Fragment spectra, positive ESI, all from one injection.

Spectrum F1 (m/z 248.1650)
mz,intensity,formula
55.055,6,C4H7+
69.070,2,C5H9+
86.097,2,C5H12N+
93.070,2,C7H9+
95.086,2,C7H11+
101.060,7,C5H9O2+
106.086,7,C4H12NO2+
120.081,4,C8H10N+
124.087,18,
135.117,11,C10H15+
148.113,34,C10H14N+
149.116,4,
149.133,2,C11H17+ loss of C4H5NO2
153.128,5,C10H17O+ loss of C5H5NO
195.139,3,C12H19O2+ loss of C3H3N
213.149,2,
232.096,2,
248.165,100,precursor
Call: Ion formula probably C15H22NO2+. Retention 2.4 min.

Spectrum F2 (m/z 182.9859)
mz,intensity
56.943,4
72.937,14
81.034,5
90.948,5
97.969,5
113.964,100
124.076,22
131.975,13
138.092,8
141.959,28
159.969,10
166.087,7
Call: Likely inorganic or metal-containing ion. Retention 2.5 min.

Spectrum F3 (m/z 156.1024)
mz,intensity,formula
69.070,19,C5H9+ loss of C3H5NO2
78.997,7,
93.070,6,C7H9+ loss of CH5NO2
95.086,16,C7H11+ loss of CH3NO2
97.008,9,
97.065,14,C6H9O+ loss of C2H5NO
98.097,4,C6H12N+ loss of C2H2O2
106.992,30,
110.060,8,C6H8NO+ loss of C2H6O
110.097,10,C7H12N+ loss of CH2O2
111.081,7,C7H11O+ loss of CH3NO
111.969,3,
124.076,5,C7H10NO+ loss of CH4O
125.003,26,
126.092,13,C7H12NO+ loss of CH2O
138.092,18,C8H12NO+ loss of H2O
139.076,10,C8H11O2+ loss of NH3
156.102,100,precursor
Call: Likely formula C8H13NO2 ([M+H]+, ion C8H14NO2+). Retention 2.5 min.

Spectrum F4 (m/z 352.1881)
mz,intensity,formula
60.045,5,C2H6NO+
70.066,4,C4H8N+
72.081,19,C4H10N+
84.081,5,C5H10N+
86.097,9,C5H12N+
87.055,7,C3H7N2O+
114.092,8,C6H12NO+
120.081,14,C8H10N+
136.076,8,C8H10NO+
154.084,8,
159.113,100,C7H15N2O2+
160.116,9,
164.071,7,C9H10NO2+
166.087,13,C9H12NO2+
170.081,5,C8H12NO3+
187.108,21,C8H15N2O3+
193.098,6,C10H13N2O2+
239.137,30,
Call: [M+H]+ of C17H25N3O5; a weak lead is Ser-Val-Phe, CC(C)C(NC(=O)C(N)CO)C(=O)NC(Cc1ccccc1)C(=O)O or something close to it. Retention 2.4 min.
Chance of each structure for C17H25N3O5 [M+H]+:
Ser-Val-Phe, CC(C)C(NC(=O)C(N)CO)C(=O)NC(Cc1ccccc1)C(=O)O 0.41
not listed 0.59

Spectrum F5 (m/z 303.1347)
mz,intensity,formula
70.066,20,C4H8N+
72.081,31,C4H10N+
81.034,11,C5H5O+
84.081,22,C5H10N+
86.097,53,C5H12N+
116.071,10,C5H10NO2+
120.081,17,C8H10N+
129.103,11,C6H13N2O+
130.087,11,C6H12NO2+
143.118,12,
157.134,14,
158.118,25,
195.093,33,C13H11N2+
255.134,15,
285.100,15,C16H15NO4+•
285.124,67,C16H17N2O3+ loss of H2O
286.128,18,
303.134,100,precursor
Call: Ion formula probably C16H19N2O4+. A better scan would help confirm this. Retention 2.2 min.

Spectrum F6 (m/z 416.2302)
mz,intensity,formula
70.066,19,C4H8N+
72.081,11,C4H10N+
84.081,9,C5H10N+
86.097,63,C5H12N+
110.072,100,C5H8N3+
111.075,5,
116.071,6,C5H10NO2+
120.081,7,C8H10N+
129.103,6,C6H13N2O+
138.067,6,C6H8N3O+
157.134,8,C8H17N2O+
178.134,13,C10H16N3+
185.129,5,C9H17N2O2+
215.140,9,C10H19N2O3+
223.156,37,C11H19N4O+
229.155,7,C11H21N2O3+
251.151,35,C12H19N4O2+
416.232,10,precursor
Call: [M+H]+ of C21H29N5O4; a weak lead is CC(C)CC(NC(=O)C(N)Cc1cnc[nH]1)C(=O)NC(Cc1ccccc1)C(=O)O or something close to it. Retention 2.4 min.
Chance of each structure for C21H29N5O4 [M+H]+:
CC(C)CC(NC(=O)C(N)Cc1cnc[nH]1)C(=O)NC(Cc1ccccc1)C(=O)O 0.13
CC(C)CC(N)C(=O)NC(Cc1cnc[nH]1)C(=O)NC(Cc1ccccc1)C(=O)O 0.09
CCC(C)C(NC(=O)C(N)Cc1cnc[nH]1)C(=O)NC(Cc1ccccc1)C(=O)O 0.06
not listed 0.72

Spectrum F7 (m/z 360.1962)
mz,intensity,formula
56.050,15,C3H6N+
70.066,89,C4H8N+
72.081,21,C4H10N+
84.081,13,C5H10N+
86.097,88,C5H12N+
104.053,42,C4H10NS+
116.071,38,C5H10NO2+
120.081,32,C8H10N+
141.103,12,C7H13N2O+
155.118,13,C8H15N2O+
200.140,60,C9H18N3O2+
201.106,11,C9H17N2OS+
201.144,13,
219.150,15,C13H19N2O+
228.135,11,C10H18N3O3+
229.155,100,C11H21N2O3+
230.159,12,
360.196,16,precursor
Call: Likely formula C16H29N3O4S ([M+H]+, ion C16H30N3O4S+). A better scan would help confirm this. Retention 2.5 min.

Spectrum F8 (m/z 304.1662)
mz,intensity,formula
72.081,47,C4H10N+
84.081,6,C5H10N+
86.097,9,C5H12N+
116.071,9,C5H10NO2+
130.066,18,C9H8N+
132.081,25,C9H10N+
144.081,39,C10H10N+
159.092,100,C10H11N2+
160.095,13,
170.060,22,C11H8NO+
188.071,35,C11H10NO2+
189.075,6,
205.098,23,C11H13N2O2+ loss of C5H9NO
259.144,9,C15H19N2O2+ loss of CH3NO
269.175,15,
287.139,56,C16H19N2O3+ loss of NH3
288.143,11,
304.167,11,precursor
Call: Likely Val-trp, CC(C)C(N)C(=O)NC(Cc1c[nH]c2ccccc12)C(=O)O or a close isomer (C16H21N3O3, [M+H]+). Likely class: Carboxylic acids and derivatives. Retention 2.3 min.
Chance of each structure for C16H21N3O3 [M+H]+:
Val-trp, CC(C)C(N)C(=O)NC(Cc1c[nH]c2ccccc12)C(=O)O 0.73
tryptophylvaline, CC(C)C(NC(=O)C(N)Cc1c[nH]c2ccccc12)C(=O)O 0.04
2-(2-aminopentanoylamino)-3-(1H-indol-3-yl)propanoic acid, CCCC(N)C(=O)NC(Cc1c[nH]c2ccccc12)C(=O)O 0.03
not listed 0.20

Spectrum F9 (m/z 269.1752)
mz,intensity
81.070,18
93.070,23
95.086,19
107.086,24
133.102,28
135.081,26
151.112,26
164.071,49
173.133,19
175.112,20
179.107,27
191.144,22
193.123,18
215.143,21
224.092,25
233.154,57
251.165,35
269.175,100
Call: Mass differences fit H2O to 251.165, 2 H2O to 233.154, 3 H2O to 215.143. Fragments with one fitting formula: 151.112 C10H15O+, 135.081 C9H11O+, 133.102 C10H13+, 107.086 C8H11+, 95.086 C7H11+, 93.070 C7H9+, 81.070 C6H9+. No formula scored well. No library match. Retention 2.3 min.

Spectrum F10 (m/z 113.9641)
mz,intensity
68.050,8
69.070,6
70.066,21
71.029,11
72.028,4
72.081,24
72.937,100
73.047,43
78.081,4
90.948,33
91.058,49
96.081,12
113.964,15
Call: Probably not a sample metabolite as such: iron adduct ion, FeC2H4NO+. Retention 2.3 min.

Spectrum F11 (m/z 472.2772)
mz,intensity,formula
69.034,14,C4H5O+
70.066,66,
72.081,44,
83.049,12,C5H7O+
84.045,12,
84.081,39,
86.097,100,
87.044,32,C4H7O2+
89.060,58,C4H9O2+
99.044,24,C5H7O2+
111.044,17,C6H7O2+
116.071,29,
120.081,14,
129.103,62,
130.087,11,
133.086,31,C6H13O3+
155.071,16,C8H11O3+
187.108,15,
Call: The ion is C20H42NO11+. A better scan would help confirm this. Retention 2.5 min.

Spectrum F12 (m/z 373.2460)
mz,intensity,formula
70.066,10,C4H8N+
72.081,8,C4H10N+
84.045,14,C4H6NO+
84.081,10,C5H10N+
86.097,100,C5H12N+
120.081,8,C8H10N+
129.066,20,C5H9N2O2+
132.102,67,C6H14NO2+
156.102,7,C8H14NO2+
170.118,22,C9H16NO2+
188.129,7,C9H18NO3+
196.145,17,C10H18N3O+
197.129,45,C10H17N2O2+
214.156,8,C10H20N3O2+
215.139,38,C10H19N2O3+
224.140,6,C11H18N3O2+
225.124,8,C11H17N2O3+
243.134,8,C11H19N2O4+
Call: [M+H]+ of C17H32N4O5; a weak lead is Gln-Leu-Ile, CCC(C)C(NC(=O)C(CC(C)C)NC(=O)C(N)CCC(N)=O)C(=O)O or something close to it. Retention 2.5 min.
Chance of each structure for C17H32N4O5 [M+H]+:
Gln-Ile-Leu, CCC(C)C(NC(=O)C(N)CCC(N)=O)C(=O)NC(CC(C)C)C(=O)O 0.08
Gln-Leu-Ile, CCC(C)C(NC(=O)C(CC(C)C)NC(=O)C(N)CCC(N)=O)C(=O)O 0.05
Gln-Leu-Leu, CC(C)CC(NC(=O)C(CC(C)C)NC(=O)C(N)CCC(N)=O)C(=O)O 0.05
not listed 0.82

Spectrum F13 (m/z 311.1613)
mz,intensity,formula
55.055,4,C4H7+
70.066,3,C4H8N+
72.081,2,C4H10N+
84.081,4,C5H10N+
86.097,5,C5H12N+
101.060,3,C5H9O2+
103.039,1,C4H7O3+
111.056,1,C5H7N2O+
112.040,2,C5H6NO2+
120.081,7,C8H10N+
129.103,3,C6H13N2O+
136.076,2,C8H10NO+
188.071,2,
193.098,9,C10H13N2O2+
211.108,9,C10H15N2O3+
212.112,2,
293.150,5,C15H21N2O4+ loss of H2O
311.161,100,precursor
Call: Ion formula probably C15H23N2O5+. The call may need more than this one scan. Retention 2.3 min.

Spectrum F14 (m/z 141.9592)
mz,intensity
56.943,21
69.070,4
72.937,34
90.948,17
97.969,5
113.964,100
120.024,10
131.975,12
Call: Likely inorganic or metal-containing ion. Retention 2.5 min.

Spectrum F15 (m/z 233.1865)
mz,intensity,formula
86.097,6,C5H12N+
110.097,9,C7H12N+
138.092,41,C8H12NO+ loss of C3H13NO2
140.108,4,C8H14NO+ loss of C3H11NO2
156.102,29,C8H14NO2+ loss of C3H11NO
170.118,100,C9H16NO2+ loss of C2H9NO
170.914,4,
171.122,9,
188.129,27,C9H18NO3+ loss of C2H7N
193.931,22,
211.941,5,
Call: Likely formula C11H21NO3 ([M+NH4]+, ion C11H25N2O3+). Retention 2.2 min.

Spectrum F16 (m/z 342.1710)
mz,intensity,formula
58.066,51,C3H8N+
70.066,9,C4H8N+
72.081,8,C4H10N+
84.081,14,C5H10N+
86.097,21,C5H12N+
116.071,14,C5H10NO2+
130.087,4,C6H12NO2+
136.076,3,C8H10NO+
199.181,4,
213.139,3,
237.091,6,C16H13O2+
265.086,31,C17H13O3+ loss of C3H11NO
266.090,7,
282.089,7,C17H14O4+•
297.113,45,C18H17O4+ loss of C2H7N
298.116,10,
299.128,4,C18H19O4+ loss of C2H5N
342.171,100,precursor
Call: The ion is C20H24NO4+. Likely class: Aporphines. Retention 2.5 min.
Chance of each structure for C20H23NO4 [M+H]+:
Magnoflorine, COc1cc2c3c(c1[O-])-c1c(ccc(OC)c1O)CC3[N+](C)(C)CC2 0.30
not listed 0.70

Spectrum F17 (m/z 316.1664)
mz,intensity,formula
70.066,5,C4H8N+
72.081,5,C4H10N+
84.081,100,C5H10N+
85.084,5,
86.097,13,C5H12N+
89.024,4,C3H5O3+
114.067,6,C4H8N3O+
316.167,16,precursor
Call: Ion formula probably C17H22N3O3+. This ion alone may not settle the call. Retention 2.3 min.

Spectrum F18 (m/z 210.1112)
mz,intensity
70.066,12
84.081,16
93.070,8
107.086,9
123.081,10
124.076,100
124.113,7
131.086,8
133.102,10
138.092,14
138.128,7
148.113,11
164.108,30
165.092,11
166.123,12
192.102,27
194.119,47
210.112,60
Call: Fragments with one fitting formula: 166.123 C10H16NO+, 164.108 C10H14NO+, 148.113 C10H14N+, 138.128 C9H16N+, 138.092 C8H12NO+, 133.102 C10H13+, 131.086 C10H11+, 124.113 C8H14N+, 124.076 C7H10NO+, 123.081 C8H11O+, 107.086 C8H11+, 93.070 C7H9+, 84.081 C5H10N+, 70.066 C4H8N+. Often a marker: 84.081 (lysine or pipecolate immonium); isomers are possible. No formula scored well. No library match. Retention 2.5 min.

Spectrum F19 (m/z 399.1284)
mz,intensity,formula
70.066,60,C4H8N+
72.081,19,C4H10N+
74.060,4,C3H8NO+
84.081,10,C5H10N+
86.097,26,C5H12N+
110.072,5,C5H8N3+
111.044,6,C6H7O2+
116.071,10,C5H10NO2+
120.081,8,C8H10N+
129.103,7,C6H13N2O+
130.087,4,C6H12NO2+
136.076,5,C8H10NO+
157.134,6,
215.139,31,
229.155,33,
279.085,13,
299.070,4,
399.128,100,precursor
Call: [M+Na]+ of C17H20N4O6, probably Riboflavin, Cc1cc2nc3c(=O)[nH]c(=O)nc-3n(CC(O)C(O)C(O)CO)c2cc1C. This ion alone may not settle the call. Retention 2.4 min.

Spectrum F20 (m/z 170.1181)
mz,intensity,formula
55.055,6,C4H7+
67.055,8,C5H7+
69.070,8,C5H9+
82.065,8,C5H8N+ loss of C4H8O2
85.065,14,C5H9O+ loss of C4H7NO
93.070,10,C7H9+ loss of C2H7NO2
95.086,35,C7H11+ loss of C2H5NO2
96.045,7,C5H6NO+ loss of C4H10O
96.081,6,C6H10N+ loss of C3H6O2
97.065,8,C6H9O+ loss of C3H7NO
110.060,36,C6H8NO+ loss of C3H8O
110.097,46,C7H12N+ loss of C2H4O2
113.096,7,C7H13O+ loss of C2H3NO
127.112,17,C8H15O+ loss of HNCO
138.092,100,C8H12NO+ loss of CH4O
139.095,9,
140.108,32,C8H14NO+ loss of CH2O
170.118,50,precursor
Call: Likely formula C9H15NO2 ([M+H]+, ion C9H16NO2+). Retention 2.5 min.

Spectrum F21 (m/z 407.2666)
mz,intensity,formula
70.066,19,C4H8N+
72.081,26,C4H10N+
84.045,6,C4H6NO+
84.081,100,C5H10N+
86.097,40,C5H12N+
110.072,5,C5H8N3+
116.071,5,C5H10NO2+
120.081,37,C8H10N+
129.103,98,C6H13N2O+
130.106,7,
132.102,7,C6H14NO2+
136.076,8,C8H10NO+
143.119,5,C7H15N2O+
231.149,8,C14H19N2O+
233.165,9,C14H21N2O+
276.171,7,C15H22N3O2+
279.171,7,C15H23N2O3+
407.265,14,precursor
Call: Likely formula C21H34N4O4 ([M+H]+, ion C21H35N4O4+). Likely class: Polypeptides. Retention 2.4 min.
Chance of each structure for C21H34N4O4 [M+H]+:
Lys-Leu-Phe, CC(C)CC(NC(=O)C(N)CCCCN)C(=O)NC(Cc1ccccc1)C(=O)O 0.17
Lys-Ile-Phe, CCC(C)C(NC(=O)C(N)CCCCN)C(=O)NC(Cc1ccccc1)C(=O)O 0.12
Leu-Lys-Phe, CC(C)CC(N)C(=O)NC(CCCCN)C(=O)NC(Cc1ccccc1)C(=O)O 0.05
not listed 0.66

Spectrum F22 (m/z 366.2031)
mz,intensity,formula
70.066,12,C4H8N+
72.081,18,C4H10N+
84.081,19,C5H10N+
86.097,33,C5H12N+
101.071,10,C4H9N2O+
120.081,23,C8H10N+
124.076,45,C7H10NO+
128.108,7,C7H14NO+
129.103,11,C6H13N2O+
136.076,97,C8H10NO+
137.079,11,
166.086,9,C9H12NO2+
173.129,100,C8H17N2O2+
174.132,9,
201.124,21,C9H17N2O3+
207.113,67,C11H15N2O2+
208.117,10,
235.108,12,C12H15N2O3+
Call: [M+H]+ of C18H27N3O5; a weak lead is Thr-Val-Phe, CC(C)C(NC(=O)C(N)C(C)O)C(=O)NC(Cc1ccccc1)C(=O)O or something close to it. Likely class: Polypeptides. Retention 2.4 min.
Chance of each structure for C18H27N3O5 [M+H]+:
Thr-Val-Phe, CC(C)C(NC(=O)C(N)C(C)O)C(=O)NC(Cc1ccccc1)C(=O)O 0.57
Val-Thr-Phe, CC(C)C(N)C(=O)NC(C(=O)NC(Cc1ccccc1)C(=O)O)C(C)O 0.03
not listed 0.40

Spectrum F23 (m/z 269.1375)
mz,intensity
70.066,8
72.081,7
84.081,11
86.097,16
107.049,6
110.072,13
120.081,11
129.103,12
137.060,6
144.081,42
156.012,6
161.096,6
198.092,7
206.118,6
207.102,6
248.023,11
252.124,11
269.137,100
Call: Fragments with one fitting formula: 144.081 C10H10N+, 137.060 C8H9O2+, 129.103 C6H13N2O+, 120.081 C8H10N+, 110.072 C5H8N3+, 107.049 C7H7O+, 86.097 C5H12N+, 84.081 C5H10N+, 72.081 C4H10N+, 70.066 C4H8N+. Often a marker: 120.081 (phenylalanine immonium), 110.072 (histidine immonium), 86.097 (leucine or isoleucine immonium); isomers are possible. No formula scored well. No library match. Retention 2.5 min.

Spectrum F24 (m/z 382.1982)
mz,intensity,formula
60.045,7,C2H6NO+
70.066,13,C4H8N+
72.081,6,C4H10N+
84.081,14,C5H10N+
86.097,43,C5H12N+
87.055,12,C3H7N2O+
110.072,13,C5H8N3+
116.071,7,C5H10NO2+
120.081,9,C8H10N+
129.103,6,C6H13N2O+
130.087,6,C6H12NO2+
136.076,18,C8H10NO+
165.055,9,C9H9O3+
173.129,100,C8H17N2O2+
174.133,6,
182.082,15,C9H12NO3+
201.124,22,C9H17N2O3+
251.151,7,C11H23O6+
Call: Likely formula C18H27N3O6 ([M+H]+, ion C18H28N3O6+). Likely class: Polypeptides. Retention 2.3 min.
Chance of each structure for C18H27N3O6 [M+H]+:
Ser-Leu-Tyr, CC(C)CC(NC(=O)C(N)CO)C(=O)NC(Cc1ccc(O)cc1)C(=O)O 0.30
Ser-Ile-Tyr, CCC(C)C(NC(=O)C(N)CO)C(=O)NC(Cc1ccc(O)cc1)C(=O)O 0.12
not listed 0.58

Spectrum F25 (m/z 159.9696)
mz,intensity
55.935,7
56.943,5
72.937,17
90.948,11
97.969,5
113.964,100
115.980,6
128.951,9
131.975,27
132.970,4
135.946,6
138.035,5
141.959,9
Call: Likely inorganic or metal-containing ion. Retention 2.3 min.

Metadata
Organism or sample type: Homo sapiens
MS platform: Q Exactive
Study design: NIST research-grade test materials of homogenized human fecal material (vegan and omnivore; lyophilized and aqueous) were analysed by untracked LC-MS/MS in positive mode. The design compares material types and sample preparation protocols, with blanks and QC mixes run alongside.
Material form: aqueous
Material: feces
Treatment: omnivore diet
Extract: methanol-water (1:1)
Method: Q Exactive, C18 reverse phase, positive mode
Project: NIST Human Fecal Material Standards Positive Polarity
